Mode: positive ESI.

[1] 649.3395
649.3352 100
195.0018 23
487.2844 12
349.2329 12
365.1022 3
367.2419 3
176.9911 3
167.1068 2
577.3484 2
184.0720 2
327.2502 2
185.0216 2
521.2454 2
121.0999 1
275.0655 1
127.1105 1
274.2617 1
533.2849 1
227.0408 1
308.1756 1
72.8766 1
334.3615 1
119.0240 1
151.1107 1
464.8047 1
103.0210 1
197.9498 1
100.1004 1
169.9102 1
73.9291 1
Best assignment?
C29H54NaO14+; most likely C29H54O14 as [M+Na]+. No structure assigned. Elutes at 8.4 min.

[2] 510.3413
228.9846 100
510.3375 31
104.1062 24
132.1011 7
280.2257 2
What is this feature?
Composition C28H48NO7+; not identified further. A better scan would help confirm this. Much of the strong signal is not assigned to this ion. Elutes at 8.5 min.

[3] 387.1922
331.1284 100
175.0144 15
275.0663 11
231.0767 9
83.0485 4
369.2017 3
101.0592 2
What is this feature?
Precursor loses C4H8 to 331.1284. Tentative formulas, best first: C19H32O6P+, score 0.53; C24H28NaO3+, score 0.09. If C19H32O6P+: fragments: 331.1284 C15H24O6P+, 275.0663 C11H16O6P+, 231.0767 C10H16O4P+, 175.0144 C6H8O4P+. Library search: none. Elutes at 8.4 min.

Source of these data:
Source given for the study: environmental samples
Acquired on: LTQ Orbitrap Elite
Material: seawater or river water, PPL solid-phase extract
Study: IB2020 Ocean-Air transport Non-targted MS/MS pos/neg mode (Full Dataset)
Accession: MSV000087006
